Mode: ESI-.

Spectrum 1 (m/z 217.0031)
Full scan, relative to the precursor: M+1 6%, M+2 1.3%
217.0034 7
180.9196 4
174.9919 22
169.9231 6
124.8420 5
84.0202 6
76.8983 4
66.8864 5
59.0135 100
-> Losses from the precursor: C2H2O to 174.9919. Ranked ion formulas (unconfirmed): C4H11O6P2-, score 0.09. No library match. Retention 995 s. Collision energy 35.

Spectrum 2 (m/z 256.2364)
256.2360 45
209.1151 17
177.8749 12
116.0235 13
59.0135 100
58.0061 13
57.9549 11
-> Likely formula C16H32O2 ([M-H]-, ion C16H31O2-). What was isolated is the M+1 isotope of that ion. Retention 997 s. Collision energy 35.

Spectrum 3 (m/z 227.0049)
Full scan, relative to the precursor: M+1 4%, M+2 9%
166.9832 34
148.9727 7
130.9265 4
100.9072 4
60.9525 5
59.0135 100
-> Losses from the precursor: C2H4O2 to 166.9832. Ranked ion formulas (unconfirmed): C6H11O5S2-, score 0.53. The first would be C6H12O5S2 as [M-H]-. If C6H11O5S2-: assigned ions: 166.9832 C4H7O3S2-, 148.9727 C4H5O2S2-, 59.0135 C2H3O2-. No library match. Retention 996 s. Collision energy 35.

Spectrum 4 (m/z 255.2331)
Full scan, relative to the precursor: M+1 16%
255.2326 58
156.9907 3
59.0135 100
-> Likely formula C16H32O2 ([M-H]-, ion C16H31O2-). Retention 994 s. Collision energy 35.
Peak formulas, by exact mass: m/z 59.0135 C2H3O2- | m/z 255.2326 C16H31O2- precursor
Structure candidates for C16H32O2 [M-H]-, most likely first: 0.25 Tetradecyl acetate, CCCCCCCCCCCCCCOC(C)=O | 0.03 tetradecan-2-yl acetate, CCCCCCCCCCCCC(C)OC(C)=O | 0.72 other

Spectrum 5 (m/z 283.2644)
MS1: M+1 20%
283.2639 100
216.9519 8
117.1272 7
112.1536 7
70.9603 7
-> Tentative composition C18H35O2-. Retention 996 s. Collision energy 35.

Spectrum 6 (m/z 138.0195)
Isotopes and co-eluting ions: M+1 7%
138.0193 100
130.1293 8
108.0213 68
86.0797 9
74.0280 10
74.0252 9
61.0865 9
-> Likely formula C6H5NO3 ([M-H]-, ion C6H4NO3-). Retention 994 s. Collision energy 35.

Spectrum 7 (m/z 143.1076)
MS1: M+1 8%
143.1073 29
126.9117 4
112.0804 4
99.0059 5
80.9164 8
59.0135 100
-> Likely formula C8H16O2 ([M-H]-, ion C8H15O2-). Retention 996 s. Collision energy 35.
Peak formulas, by exact mass: m/z 59.0135 C2H3O2- | m/z 143.1073 C8H15O2- precursor
Structure candidates for C8H16O2 [M-H]-, most likely first: 0.33 octanoate, CCCCCCCC(=O)O | 0.04 Hexyl acetate, CCCCCCOC(C)=O | 0.63 other

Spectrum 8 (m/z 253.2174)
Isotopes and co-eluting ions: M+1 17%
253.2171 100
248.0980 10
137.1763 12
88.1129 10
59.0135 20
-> Tentative composition C16H29O2-. Retention 997 s. Collision energy 35.

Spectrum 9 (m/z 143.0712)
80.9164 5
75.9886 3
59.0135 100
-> Likely formula C7H12O3 ([M-H]-, ion C7H11O3-). The spectrum may be mixed. Retention 993 s. Collision energy 35.
Peak formulas, by exact mass: m/z 59.0135 C2H3O2-

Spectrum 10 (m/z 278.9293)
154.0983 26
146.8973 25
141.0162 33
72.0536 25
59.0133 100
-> Likely salt cluster ion: C4H6O8ClNaK-. A better scan would help confirm this. Retention 992 s. Collision energy 35.

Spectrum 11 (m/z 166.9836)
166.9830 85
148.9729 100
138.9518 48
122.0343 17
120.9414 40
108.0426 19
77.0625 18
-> Reads as inorganic or metal-containing ion. A better scan would help confirm this. Retention 996 s. Collision energy 35.

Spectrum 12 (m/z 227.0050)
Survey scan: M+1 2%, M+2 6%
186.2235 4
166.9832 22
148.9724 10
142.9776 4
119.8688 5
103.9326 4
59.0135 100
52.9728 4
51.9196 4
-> Losses from the precursor: C2H4O2 to 166.9832. Ranked ion formulas (unconfirmed): C6H11O5S2-, score 0.23. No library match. Retention 991 s. Collision energy 35.

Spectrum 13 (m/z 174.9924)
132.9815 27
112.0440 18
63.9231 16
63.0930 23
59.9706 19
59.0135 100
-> Losses from the precursor: C2H2O to 132.9815. Formula: undetermined. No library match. Retention 993 s. Collision energy 35.

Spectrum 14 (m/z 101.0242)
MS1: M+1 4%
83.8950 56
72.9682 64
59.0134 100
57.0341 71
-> Tentative composition C4H5O3-. Retention 993 s. Collision energy 35.
Peak formulas, by exact mass: m/z 57.0341 C3H5O- | m/z 59.0134 C2H3O2-

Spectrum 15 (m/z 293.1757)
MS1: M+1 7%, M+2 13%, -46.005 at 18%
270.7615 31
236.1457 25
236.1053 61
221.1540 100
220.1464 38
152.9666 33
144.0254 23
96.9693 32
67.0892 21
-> Ion formula C17H25O4-; adduct and structure open. A better scan would help confirm this. Retention 997 s. Collision energy 35.
Peak formulas, by exact mass: m/z 220.1464 C14H20O2-• | m/z 221.1540 C14H21O2- | m/z 236.1053 C13H16O4-•

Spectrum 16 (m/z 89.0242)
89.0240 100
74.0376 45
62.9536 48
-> Ion formula C3H5O3-; adduct and structure open. A better scan would help confirm this. Retention 995 s. Collision energy 35.

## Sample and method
Sample origin: Vibrio cholerae
Instrument: Thermo Fusion Orbitrap
Method: hilic neg
Strain: N16961 background
Material: bacterial cells
This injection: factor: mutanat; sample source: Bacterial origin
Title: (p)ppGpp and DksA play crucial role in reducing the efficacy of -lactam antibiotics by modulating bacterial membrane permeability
